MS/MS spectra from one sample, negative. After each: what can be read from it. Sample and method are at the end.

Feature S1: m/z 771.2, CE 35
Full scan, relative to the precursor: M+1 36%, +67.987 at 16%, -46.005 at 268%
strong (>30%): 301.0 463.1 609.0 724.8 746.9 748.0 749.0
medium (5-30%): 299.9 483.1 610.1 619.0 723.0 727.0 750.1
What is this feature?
Ion formula probably C33H39O21-. The call may need more than this one scan. Elutes at 28.2 min.

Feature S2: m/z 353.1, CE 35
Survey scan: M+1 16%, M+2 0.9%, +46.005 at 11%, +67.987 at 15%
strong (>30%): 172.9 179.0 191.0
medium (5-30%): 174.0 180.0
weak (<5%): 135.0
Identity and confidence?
Ion formula probably C16H17O9-. The call may need more than this one scan. Elutes at 20.2 min.

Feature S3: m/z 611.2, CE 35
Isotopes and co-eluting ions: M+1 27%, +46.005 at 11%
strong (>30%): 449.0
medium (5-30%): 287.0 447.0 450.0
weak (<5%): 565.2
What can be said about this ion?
Ion formula probably C27H31O16-. The call may need more than this one scan. Elutes at 22.8 min.

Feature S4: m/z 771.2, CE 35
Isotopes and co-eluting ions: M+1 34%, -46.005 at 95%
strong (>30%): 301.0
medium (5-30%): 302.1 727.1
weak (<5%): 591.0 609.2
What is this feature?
Ion formula probably C33H39O21-. The call may need more than this one scan. Elutes at 27.4 min.

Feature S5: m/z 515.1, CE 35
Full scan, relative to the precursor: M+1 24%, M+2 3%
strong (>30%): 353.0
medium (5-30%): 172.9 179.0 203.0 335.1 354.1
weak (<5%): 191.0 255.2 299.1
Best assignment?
[M-H]- of C25H24O12; best candidate, uncertain: 3,4-di-O-caffeoylquinic acid, O=C(C=Cc1ccc(O)c(O)c1)OC1CC(O)(C(=O)O)CC(O)C1OC(=O)C=Cc1ccc(O)c(O)c1. The call may need more than this one scan. Estimated probability 0.54. Elutes at 30.9 min.
Structure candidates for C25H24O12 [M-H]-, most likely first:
  3,4-di-O-caffeoylquinic acid, O=C(C=Cc1ccc(O)c(O)c1)OC1CC(O)(C(=O)O)CC(O)C1OC(=O)C=Cc1ccc(O)c(O)c1 (54%)
  Isochlorogenic acid A, O=C(C=Cc1ccc(O)c(O)c1)OC1CC(O)(C(=O)O)CC(OC(=O)C=Cc2ccc(O)c(O)c2)C1O (4%)
  not listed (42%)

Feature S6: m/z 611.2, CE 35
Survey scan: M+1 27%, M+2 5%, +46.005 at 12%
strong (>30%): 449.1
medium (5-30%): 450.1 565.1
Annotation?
Ion formula probably C27H31O16-. The call may need more than this one scan. Estimated probability 0.82. Elutes at 23.0 min.

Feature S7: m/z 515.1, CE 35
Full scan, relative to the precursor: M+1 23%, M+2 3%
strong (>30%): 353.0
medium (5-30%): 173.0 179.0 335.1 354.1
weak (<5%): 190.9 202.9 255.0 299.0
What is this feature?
Ion formula probably C25H23O12-. The call may need more than this one scan. Elutes at 30.9 min.

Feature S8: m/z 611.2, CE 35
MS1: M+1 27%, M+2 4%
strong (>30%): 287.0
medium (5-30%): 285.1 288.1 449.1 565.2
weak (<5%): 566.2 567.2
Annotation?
Ion formula probably C27H31O16-. The call may need more than this one scan. Elutes at 24.8 min.

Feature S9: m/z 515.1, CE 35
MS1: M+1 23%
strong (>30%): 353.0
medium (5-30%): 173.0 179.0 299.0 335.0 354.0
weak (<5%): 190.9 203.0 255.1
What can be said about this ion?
[M-H]- of C25H24O12; best candidate, uncertain: 3,4-di-O-caffeoylquinic acid, O=C(C=Cc1ccc(O)c(O)c1)OC1CC(O)(C(=O)O)CC(O)C1OC(=O)C=Cc1ccc(O)c(O)c1. The call may need more than this one scan. Estimated probability 0.54. Elutes at 30.8 min.
Structure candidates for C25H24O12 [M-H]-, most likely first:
  3,4-di-O-caffeoylquinic acid, O=C(C=Cc1ccc(O)c(O)c1)OC1CC(O)(C(=O)O)CC(O)C1OC(=O)C=Cc1ccc(O)c(O)c1 (54%)
  Isochlorogenic acid A, O=C(C=Cc1ccc(O)c(O)c1)OC1CC(O)(C(=O)O)CC(OC(=O)C=Cc2ccc(O)c(O)c2)C1O (4%)
  not listed (42%)

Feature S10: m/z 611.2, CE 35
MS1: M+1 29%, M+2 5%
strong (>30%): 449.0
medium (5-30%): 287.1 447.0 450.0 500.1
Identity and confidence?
Ion formula probably C27H31O16-. The call may need more than this one scan. Elutes at 21.8 min.

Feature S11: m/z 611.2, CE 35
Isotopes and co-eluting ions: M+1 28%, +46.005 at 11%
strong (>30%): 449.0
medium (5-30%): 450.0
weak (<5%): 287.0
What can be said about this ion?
Ion formula probably C27H31O16-. The call may need more than this one scan. Elutes at 22.9 min.

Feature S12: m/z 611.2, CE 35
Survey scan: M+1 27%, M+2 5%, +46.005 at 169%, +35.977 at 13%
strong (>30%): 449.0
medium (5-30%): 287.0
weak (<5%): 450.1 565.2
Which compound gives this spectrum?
Ion formula probably C27H31O16-. The call may need more than this one scan. Elutes at 24.6 min.

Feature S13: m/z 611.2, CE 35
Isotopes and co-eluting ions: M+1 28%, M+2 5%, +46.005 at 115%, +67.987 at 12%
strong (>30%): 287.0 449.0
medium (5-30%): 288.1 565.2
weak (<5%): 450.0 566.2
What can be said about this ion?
Ion formula probably C27H31O16-. The call may need more than this one scan. Estimated probability 0.80. Elutes at 24.7 min.

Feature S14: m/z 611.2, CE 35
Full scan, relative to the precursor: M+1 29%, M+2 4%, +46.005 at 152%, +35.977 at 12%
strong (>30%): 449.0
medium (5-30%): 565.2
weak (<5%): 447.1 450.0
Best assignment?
Ion formula probably C27H31O16-. The call may need more than this one scan. Estimated probability 0.61. Elutes at 24.5 min.

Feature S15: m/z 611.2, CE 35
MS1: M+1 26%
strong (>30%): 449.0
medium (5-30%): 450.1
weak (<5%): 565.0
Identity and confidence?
Ion formula probably C27H31O16-. The call may need more than this one scan. Elutes at 23.0 min.

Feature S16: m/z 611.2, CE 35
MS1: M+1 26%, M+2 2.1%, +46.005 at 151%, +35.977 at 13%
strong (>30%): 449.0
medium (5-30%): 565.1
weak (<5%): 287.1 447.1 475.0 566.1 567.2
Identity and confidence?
Ion formula probably C27H31O16-. The call may need more than this one scan. Elutes at 24.4 min.

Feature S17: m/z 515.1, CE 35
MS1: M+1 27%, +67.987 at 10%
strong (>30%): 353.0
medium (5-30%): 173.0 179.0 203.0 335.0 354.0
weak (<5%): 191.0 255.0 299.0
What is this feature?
Ion formula probably C25H23O12-. The call may need more than this one scan. Elutes at 30.8 min.

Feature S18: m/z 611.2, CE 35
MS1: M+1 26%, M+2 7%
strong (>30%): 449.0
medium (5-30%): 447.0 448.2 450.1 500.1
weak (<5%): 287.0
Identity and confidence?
Ion formula probably C27H31O16-. The call may need more than this one scan. Elutes at 21.8 min.

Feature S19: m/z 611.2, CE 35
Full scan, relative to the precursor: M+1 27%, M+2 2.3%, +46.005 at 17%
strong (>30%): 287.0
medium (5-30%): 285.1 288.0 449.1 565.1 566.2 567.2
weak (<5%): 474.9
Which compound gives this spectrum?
Ion formula probably C27H31O16-. The call may need more than this one scan. Estimated probability 0.78. Elutes at 24.9 min.

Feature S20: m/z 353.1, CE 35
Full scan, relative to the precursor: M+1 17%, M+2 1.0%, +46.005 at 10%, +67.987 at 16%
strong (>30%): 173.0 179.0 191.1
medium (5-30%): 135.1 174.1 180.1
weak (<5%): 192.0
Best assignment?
Ion formula probably C16H17O9-. The call may need more than this one scan. Elutes at 20.3 min.

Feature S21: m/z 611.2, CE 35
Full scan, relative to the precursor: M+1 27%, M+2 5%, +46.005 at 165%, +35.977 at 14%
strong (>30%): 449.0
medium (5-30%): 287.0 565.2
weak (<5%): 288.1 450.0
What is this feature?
Ion formula probably C27H31O16-. The call may need more than this one scan. Elutes at 24.7 min.

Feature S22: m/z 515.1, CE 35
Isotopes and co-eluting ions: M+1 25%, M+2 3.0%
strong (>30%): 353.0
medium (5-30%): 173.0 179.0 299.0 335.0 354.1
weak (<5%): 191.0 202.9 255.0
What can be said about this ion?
[M-H]- of C25H24O12; best candidate, uncertain: 3,4-di-O-caffeoylquinic acid, O=C(C=Cc1ccc(O)c(O)c1)OC1CC(O)(C(=O)O)CC(O)C1OC(=O)C=Cc1ccc(O)c(O)c1. The call may need more than this one scan. Estimated probability 0.53. Elutes at 30.8 min.
Structure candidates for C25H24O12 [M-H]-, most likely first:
  3,4-di-O-caffeoylquinic acid, O=C(C=Cc1ccc(O)c(O)c1)OC1CC(O)(C(=O)O)CC(O)C1OC(=O)C=Cc1ccc(O)c(O)c1 (53%)
  Isochlorogenic acid A, O=C(C=Cc1ccc(O)c(O)c1)OC1CC(O)(C(=O)O)CC(OC(=O)C=Cc2ccc(O)c(O)c2)C1O (4%)
  not listed (43%)

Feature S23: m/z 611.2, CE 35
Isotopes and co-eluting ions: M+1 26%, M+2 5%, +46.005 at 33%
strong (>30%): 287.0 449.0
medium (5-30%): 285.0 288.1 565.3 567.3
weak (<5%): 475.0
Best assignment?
Ion formula probably C27H31O16-. The call may need more than this one scan. Estimated probability 0.81. Elutes at 24.8 min.

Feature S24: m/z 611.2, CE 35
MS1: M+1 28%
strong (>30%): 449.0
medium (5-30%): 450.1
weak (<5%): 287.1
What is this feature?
Ion formula probably C27H31O16-. The call may need more than this one scan. Elutes at 22.9 min.

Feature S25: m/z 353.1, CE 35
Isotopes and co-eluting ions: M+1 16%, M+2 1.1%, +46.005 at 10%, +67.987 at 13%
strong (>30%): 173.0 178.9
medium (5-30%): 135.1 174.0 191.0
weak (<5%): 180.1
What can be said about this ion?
Ion formula probably C16H17O9-. The call may need more than this one scan. Elutes at 20.2 min.

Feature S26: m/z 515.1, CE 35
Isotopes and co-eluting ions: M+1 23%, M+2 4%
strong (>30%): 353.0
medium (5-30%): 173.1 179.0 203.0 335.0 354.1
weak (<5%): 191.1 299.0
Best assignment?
Ion formula probably C25H23O12-. The call may need more than this one scan. Elutes at 30.9 min.

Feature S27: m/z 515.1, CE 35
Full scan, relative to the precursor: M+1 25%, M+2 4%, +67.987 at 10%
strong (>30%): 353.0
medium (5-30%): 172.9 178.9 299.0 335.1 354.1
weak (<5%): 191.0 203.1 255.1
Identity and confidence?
Ion formula probably C25H23O12-. The call may need more than this one scan. Elutes at 31.0 min.

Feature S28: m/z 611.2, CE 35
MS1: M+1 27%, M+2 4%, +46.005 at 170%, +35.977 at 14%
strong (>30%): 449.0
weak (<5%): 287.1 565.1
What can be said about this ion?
Ion formula probably C27H31O16-. The call may need more than this one scan. Elutes at 24.6 min.

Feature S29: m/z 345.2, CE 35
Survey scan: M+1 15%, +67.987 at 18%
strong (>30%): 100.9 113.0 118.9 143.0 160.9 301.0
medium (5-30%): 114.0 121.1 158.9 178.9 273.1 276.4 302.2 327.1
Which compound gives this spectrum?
Ion formula probably C16H25O8-. The call may need more than this one scan. Elutes at 27.4 min.

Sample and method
Mass spectrometer: Thermo Scientific LTQ FT
